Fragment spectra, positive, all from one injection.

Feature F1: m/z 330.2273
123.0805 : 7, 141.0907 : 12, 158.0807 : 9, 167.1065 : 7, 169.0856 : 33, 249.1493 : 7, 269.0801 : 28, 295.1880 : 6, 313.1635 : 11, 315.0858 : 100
The ion is C17H32NO5+. This scan alone may not settle the call. Some main peaks are unassigned, so the spectrum may be mixed. tR 3.6 min.

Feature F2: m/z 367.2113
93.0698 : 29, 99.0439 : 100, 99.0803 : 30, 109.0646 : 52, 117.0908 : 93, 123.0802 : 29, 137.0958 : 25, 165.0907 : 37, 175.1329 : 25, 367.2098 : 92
The ion is C20H31O6+. This scan alone may not settle the call. tR 3.7 min.
Annotated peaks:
- 367.2098 = C20H31O6+ precursor
- 175.1329 = C9H19O3+
- 165.0907 = C10H13O2+
- 137.0958 = C9H13O+
- 123.0802 = C8H11O+
- 117.0908 = C6H13O2+
- 109.0646 = C7H9O+
- 99.0803 = C6H11O+
- 99.0439 = C5H7O2+
- 93.0698 = C7H9+

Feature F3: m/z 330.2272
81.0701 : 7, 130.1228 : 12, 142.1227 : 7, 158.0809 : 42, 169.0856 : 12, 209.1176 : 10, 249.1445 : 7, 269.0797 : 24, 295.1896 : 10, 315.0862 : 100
The ion is C17H32NO5+. This scan alone may not settle the call. Some main peaks are unassigned, so the spectrum may be mixed. tR 3.8 min.

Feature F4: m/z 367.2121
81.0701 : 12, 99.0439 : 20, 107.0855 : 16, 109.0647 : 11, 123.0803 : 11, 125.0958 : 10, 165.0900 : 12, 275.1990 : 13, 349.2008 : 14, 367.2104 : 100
Best ion formula, uncertain: C20H31O6+. tR 3.8 min.
Annotated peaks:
- 367.2104 = C20H31O6+ precursor
- 349.2008 = C20H29O5+
- 165.0900 = C10H13O2+
- 125.0958 = C8H13O+
- 123.0803 = C8H11O+
- 109.0647 = C7H9O+
- 107.0855 = C8H11+
- 99.0439 = C5H7O2+
- 81.0701 = C6H9+

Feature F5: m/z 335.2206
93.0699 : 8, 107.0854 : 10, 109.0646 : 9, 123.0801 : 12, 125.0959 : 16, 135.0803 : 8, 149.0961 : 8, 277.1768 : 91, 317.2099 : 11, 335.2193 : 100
Losses from the precursor: H2O to 317.2099. By mass alone: 149.0961 C10H13O+, 135.0803 C9H11O+, 125.0959 C8H13O+, 123.0801 C8H11O+, 109.0646 C7H9O+, 107.0854 C8H11+, 93.0699 C7H9+. tR 3.9 min.

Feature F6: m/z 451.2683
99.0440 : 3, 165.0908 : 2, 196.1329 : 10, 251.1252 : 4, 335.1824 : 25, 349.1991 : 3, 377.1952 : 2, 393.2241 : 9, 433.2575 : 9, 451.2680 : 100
Losses from the precursor: H2O to 433.2575. By mass alone: 99.0440 C5H7O2+. tR 4.0 min.

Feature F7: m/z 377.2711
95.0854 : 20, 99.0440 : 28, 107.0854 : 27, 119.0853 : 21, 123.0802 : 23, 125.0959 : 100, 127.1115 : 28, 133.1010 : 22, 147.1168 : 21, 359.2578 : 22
Formula candidates: C20H41O4S+ (score 0.88, explains 95%). Top candidate: [M+H]+ of C20H40O4S. Assuming C20H41O4S+: peaks explained: 147.1168 C11H15+, 133.1010 C10H13+, 127.1115 C8H15O+, 125.0959 C8H13O+, 123.0802 C8H11O+, 119.0853 C9H11+, 107.0854 C8H11+, 99.0440 C5H7O2+, 95.0854 C7H11+. tR 4.1 min.

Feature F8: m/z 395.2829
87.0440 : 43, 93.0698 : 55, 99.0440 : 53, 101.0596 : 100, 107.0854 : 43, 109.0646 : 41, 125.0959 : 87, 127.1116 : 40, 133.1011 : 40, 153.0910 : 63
By mass alone: 153.0910 C9H13O2+, 133.1011 C10H13+, 127.1116 C8H15O+, 125.0959 C8H13O+, 109.0646 C7H9O+, 107.0854 C8H11+, 101.0596 C5H9O2+, 99.0440 C5H7O2+, 93.0698 C7H9+, 87.0440 C4H7O2+. tR 4.1 min.

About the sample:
Source given for the study: Homo sapiens
MS platform: Q Exactive
Study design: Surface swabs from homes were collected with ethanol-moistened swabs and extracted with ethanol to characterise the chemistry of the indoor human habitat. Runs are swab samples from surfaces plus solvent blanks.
Material: surface swab
Setting: house
Extract: ethanol
Dataset: Homechem LCMS data
